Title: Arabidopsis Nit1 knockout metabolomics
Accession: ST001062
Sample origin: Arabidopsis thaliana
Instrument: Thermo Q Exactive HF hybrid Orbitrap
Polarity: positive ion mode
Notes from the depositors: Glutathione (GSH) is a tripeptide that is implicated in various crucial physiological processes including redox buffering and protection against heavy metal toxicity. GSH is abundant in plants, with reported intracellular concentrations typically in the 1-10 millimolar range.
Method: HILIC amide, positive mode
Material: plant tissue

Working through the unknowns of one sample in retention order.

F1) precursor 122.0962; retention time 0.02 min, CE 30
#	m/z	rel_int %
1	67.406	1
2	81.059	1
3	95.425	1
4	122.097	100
Ion formula C8H12N+; adduct and structure open. A better scan would help confirm this.

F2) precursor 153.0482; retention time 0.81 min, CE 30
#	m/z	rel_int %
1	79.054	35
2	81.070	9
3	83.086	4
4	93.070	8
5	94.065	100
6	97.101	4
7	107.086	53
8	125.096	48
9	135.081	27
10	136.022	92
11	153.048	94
Tentatively 1-Phenyl-2-thiourea, NC(=S)Nc1ccccc1 (C7H8N2S, [M+H]+). Class: Benzene and substituted derivatives. Estimated probability 0.69.
Annotated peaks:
  m/z 153.048 C7H9N2S+ precursor
  m/z 136.022 C7H6NS+ loss of NH3
  m/z 94.065 C6H8N+ loss of CHNS
  m/z 93.070 C7H9+ loss of N2S
  m/z 81.070 C6H9+ loss of CN2S
  m/z 79.054 C6H7+ loss of CH2N2S
Possible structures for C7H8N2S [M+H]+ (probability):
  1-Phenyl-2-thiourea, NC(=S)Nc1ccccc1 69%
  not listed 31%

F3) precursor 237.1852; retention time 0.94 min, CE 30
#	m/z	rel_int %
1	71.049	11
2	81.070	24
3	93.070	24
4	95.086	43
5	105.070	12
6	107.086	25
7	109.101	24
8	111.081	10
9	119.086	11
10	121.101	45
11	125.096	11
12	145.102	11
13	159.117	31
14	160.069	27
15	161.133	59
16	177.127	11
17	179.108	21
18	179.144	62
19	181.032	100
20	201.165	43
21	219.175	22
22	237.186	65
Likely formula C15H24O2 ([M+H]+, ion C15H25O2+). Estimated probability 0.87.
Annotated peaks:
  m/z 237.186 C15H25O2+ precursor
  m/z 219.175 C15H23O+ loss of H2O
  m/z 201.165 C15H21+ loss of 2 H2O
  m/z 179.144 C12H19O+ loss of C3H6O
  m/z 179.108 C11H15O2+ loss of C4H10
  m/z 177.127 C12H17O+ loss of C3H8O
  m/z 161.133 C12H17+ loss of C3H8O2
  m/z 159.117 C12H15+ loss of C3H10O2
  m/z 125.096 C8H13O+
  m/z 121.101 C9H13+
  m/z 119.086 C9H11+
  m/z 111.081 C7H11O+
  m/z 109.101 C8H13+
  m/z 107.086 C8H11+
  m/z 105.070 C8H9+
  m/z 95.086 C7H11+
  m/z 93.070 C7H9+
  m/z 81.070 C6H9+
  m/z 71.049 C4H7O+

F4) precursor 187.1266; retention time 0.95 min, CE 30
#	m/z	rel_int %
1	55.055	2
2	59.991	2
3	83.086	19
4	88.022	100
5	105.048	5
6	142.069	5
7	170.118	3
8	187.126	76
[M+H]+ of C9H18N2S, probably 3-cyclohexyl-1,1-dimethylthiourea, CN(C)C(=S)NC1CCCCC1. Estimated probability 0.75.
Annotated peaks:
  m/z 187.126 C9H19N2S+ precursor
  m/z 142.069 C7H12NS+ loss of C2H7N
  m/z 105.048 C3H9N2S+ loss of C6H10
  m/z 88.022 C3H6NS+ loss of C6H13N
  m/z 83.086 C6H11+ (piece *C1CCCCC1)
Possible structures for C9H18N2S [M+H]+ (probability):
  3-cyclohexyl-1,1-dimethylthiourea, CN(C)C(=S)NC1CCCCC1 75%
  not listed 25%

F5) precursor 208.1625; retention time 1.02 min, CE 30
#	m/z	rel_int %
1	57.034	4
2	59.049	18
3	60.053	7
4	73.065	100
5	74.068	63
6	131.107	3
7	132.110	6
Likely formula C10H22O4 ([M+H]+, ion C10H23O4+). Class: Organooxygen compounds. The selected precursor is its M+1 isotope peak. Estimated probability 0.93.

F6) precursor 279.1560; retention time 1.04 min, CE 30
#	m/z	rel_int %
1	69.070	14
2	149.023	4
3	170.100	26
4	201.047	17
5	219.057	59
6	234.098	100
Mass differences fit C2H7N to 234.098. Small ions: 69.070 C5H9+.

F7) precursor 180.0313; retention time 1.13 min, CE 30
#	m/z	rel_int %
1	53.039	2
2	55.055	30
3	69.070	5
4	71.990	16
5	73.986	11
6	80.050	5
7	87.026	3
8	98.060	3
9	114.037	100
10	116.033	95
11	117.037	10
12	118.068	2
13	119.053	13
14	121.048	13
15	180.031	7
Small ions: 55.055 C4H7+.

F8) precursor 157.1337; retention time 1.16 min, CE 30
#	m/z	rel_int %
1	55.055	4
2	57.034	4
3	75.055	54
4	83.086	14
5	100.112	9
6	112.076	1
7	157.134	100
Tentatively 1-cyclohexyl-3-methylurea, CNC(=O)NC1CCCCC1 (C8H16N2O, [M+H]+). Estimated probability 0.61.
Annotated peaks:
  m/z 157.134 C8H17N2O+ precursor
  m/z 100.112 C6H14N+ loss of C2H3NO
  m/z 83.086 C6H11+ loss of C2H6N2O
  m/z 75.055 C2H7N2O+ loss of C6H10
  m/z 57.034 C3H5O+
  m/z 55.055 C4H7+
Possible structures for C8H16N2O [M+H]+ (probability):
  1-cyclohexyl-3-methylurea, CNC(=O)NC1CCCCC1 61%
  not listed 39%

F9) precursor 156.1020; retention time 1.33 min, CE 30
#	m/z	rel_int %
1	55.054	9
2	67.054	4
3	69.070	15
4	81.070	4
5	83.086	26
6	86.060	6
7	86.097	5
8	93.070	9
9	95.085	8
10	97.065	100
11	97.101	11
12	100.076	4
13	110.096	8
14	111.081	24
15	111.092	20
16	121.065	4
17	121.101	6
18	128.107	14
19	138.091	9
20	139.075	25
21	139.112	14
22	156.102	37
Tentatively Bemegride, CCC1(C)CC(=O)NC(=O)C1 (C8H13NO2, [M+H]+). Estimated probability 0.58.
Annotated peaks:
  m/z 156.102 C8H14NO2+ precursor
  m/z 139.075 C8H11O2+ loss of NH3
  m/z 138.091 C8H12NO+ loss of H2O
  m/z 128.107 C7H14NO+ loss of CO
  m/z 121.065 C8H9O+ loss of H2O + NH3
  m/z 111.081 C7H11O+ loss of CH3NO
  m/z 110.096 C7H12N+ loss of CH2O2
  m/z 100.076 C5H10NO+ loss of C3H4O
  m/z 97.101 C7H13+ loss of CHNO2
  m/z 97.065 C6H9O+ loss of C2H5NO
  m/z 95.085 C7H11+ loss of CH3NO2
  m/z 93.070 C7H9+ loss of CH5NO2
  m/z 86.097 C5H12N+ loss of C3H2O2
  m/z 86.060 C4H8NO+ loss of C4H6O
  m/z 83.086 C6H11+ loss of C2H3NO2
  m/z 81.070 C6H9+ loss of C2H5NO2
  m/z 69.070 C5H9+ loss of C3H5NO2
  m/z 67.054 C5H7+ loss of C3H7NO2
  m/z 55.054 C4H7+
Possible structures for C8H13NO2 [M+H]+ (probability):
  Bemegride, CCC1(C)CC(=O)NC(=O)C1 58%
  4-propan-2-ylpiperidine-2,6-dione, CC(C)C1CC(=O)NC(=O)C1 7%
  3-ethyl-4-methylpiperidine-2,6-dione, CCC1C(=O)NC(=O)CC1C 4%
  4,4-dimethylazepane-2,7-dione, CC1(C)CCC(=O)NC(=O)C1 3%
  not listed 28%

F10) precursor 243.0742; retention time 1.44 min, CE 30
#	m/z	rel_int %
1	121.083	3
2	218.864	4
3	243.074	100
Ion formula C11H12N2NaO3+; adduct and structure open. Another ion of the same compound would help confirm this.

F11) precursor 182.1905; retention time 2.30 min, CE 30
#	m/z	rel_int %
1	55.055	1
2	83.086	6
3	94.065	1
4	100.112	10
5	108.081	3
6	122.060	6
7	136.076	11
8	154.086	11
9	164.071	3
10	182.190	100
Ion formula C12H24N+; adduct and structure open.

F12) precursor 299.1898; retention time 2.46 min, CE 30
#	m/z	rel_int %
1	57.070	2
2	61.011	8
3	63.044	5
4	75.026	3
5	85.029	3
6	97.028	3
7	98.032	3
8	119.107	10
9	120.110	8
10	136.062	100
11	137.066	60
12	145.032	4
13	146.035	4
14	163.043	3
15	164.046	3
Ion formula C12H28NO7+; adduct and structure open. The selected precursor is its M+1 isotope peak.

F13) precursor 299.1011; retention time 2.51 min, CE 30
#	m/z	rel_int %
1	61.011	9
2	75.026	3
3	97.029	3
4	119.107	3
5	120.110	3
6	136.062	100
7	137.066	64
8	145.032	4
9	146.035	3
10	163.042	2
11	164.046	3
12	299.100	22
[M+H]+ of C11H15N5O3S, probably 5'-methylthioadenosine, CSCC1OC(n2cnc3c(N)ncnc32)C(O)C1O. The selected precursor is its M+1 isotope peak. Estimated probability 0.79.

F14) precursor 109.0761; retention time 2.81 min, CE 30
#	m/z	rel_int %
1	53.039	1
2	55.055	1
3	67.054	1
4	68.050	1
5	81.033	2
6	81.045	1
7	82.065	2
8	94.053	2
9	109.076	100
Ion formula C6H9N2+; adduct and structure open. Estimated probability 1.00.
Annotated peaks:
  m/z 109.076 C6H9N2+ precursor
  m/z 94.053 C5H6N2+•
  m/z 82.065 C5H8N+ loss of HCN
  m/z 81.045 C4H5N2+ loss of C2H4
  m/z 68.050 C4H6N+ loss of C2H3N
  m/z 67.054 C5H7+ loss of CH2N2
  m/z 55.055 C4H7+ loss of C2H2N2
  m/z 53.039 C4H5+ loss of C2H4N2

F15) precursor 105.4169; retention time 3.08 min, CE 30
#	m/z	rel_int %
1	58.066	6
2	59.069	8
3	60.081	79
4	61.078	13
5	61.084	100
Not annotated. The spectrum may be mixed.

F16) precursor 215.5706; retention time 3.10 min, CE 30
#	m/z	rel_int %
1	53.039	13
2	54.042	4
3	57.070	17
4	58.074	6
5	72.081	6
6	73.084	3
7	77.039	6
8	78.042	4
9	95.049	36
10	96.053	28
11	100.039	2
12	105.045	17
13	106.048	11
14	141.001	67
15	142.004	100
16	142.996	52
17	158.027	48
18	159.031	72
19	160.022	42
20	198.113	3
Unknown. The spectrum may be mixed.

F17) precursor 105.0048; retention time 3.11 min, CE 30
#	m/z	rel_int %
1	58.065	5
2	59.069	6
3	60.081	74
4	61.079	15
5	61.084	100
Unknown. The spectrum may be mixed.

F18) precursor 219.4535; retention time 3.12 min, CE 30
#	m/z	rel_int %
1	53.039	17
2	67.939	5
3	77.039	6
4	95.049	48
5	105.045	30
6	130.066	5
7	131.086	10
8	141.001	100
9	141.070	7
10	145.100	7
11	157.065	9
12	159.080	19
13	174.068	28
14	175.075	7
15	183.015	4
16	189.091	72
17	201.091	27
Unassigned.

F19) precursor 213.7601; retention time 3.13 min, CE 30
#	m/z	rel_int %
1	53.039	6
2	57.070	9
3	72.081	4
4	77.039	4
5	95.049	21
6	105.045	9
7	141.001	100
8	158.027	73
No confident match or formula.

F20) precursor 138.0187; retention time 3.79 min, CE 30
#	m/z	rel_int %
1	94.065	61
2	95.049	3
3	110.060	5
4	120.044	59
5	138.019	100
No annotation. The spectrum may be mixed.

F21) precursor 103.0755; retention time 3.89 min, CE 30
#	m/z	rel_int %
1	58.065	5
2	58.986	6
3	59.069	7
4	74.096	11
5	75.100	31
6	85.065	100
Likely formula C5H10O2 ([M+H]+, ion C5H11O2+). Estimated probability 0.74.
Annotated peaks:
  m/z 85.065 C5H9O+ loss of H2O

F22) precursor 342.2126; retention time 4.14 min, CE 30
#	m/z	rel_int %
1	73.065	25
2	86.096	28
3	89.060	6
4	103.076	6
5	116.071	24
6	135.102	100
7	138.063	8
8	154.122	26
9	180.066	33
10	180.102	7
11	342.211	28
Ion formula probably C14H32NO8+. Estimated probability 0.51.
Annotated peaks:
  m/z 342.211 C14H32NO8+ precursor
  m/z 180.102 C10H14NO2+
  m/z 180.066 C9H10NO3+
  m/z 154.122 C9H16NO+
  m/z 135.102 C6H15O3+
  m/z 116.071 C5H10NO2+
  m/z 103.076 C5H11O2+
  m/z 89.060 C4H9O2+
  m/z 86.096 C5H12N+
  m/z 73.065 C4H9O+
Possible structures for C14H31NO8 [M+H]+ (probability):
  NOCCOCCOCCOCCOCCOCCOCCO 16%
  not listed 84%
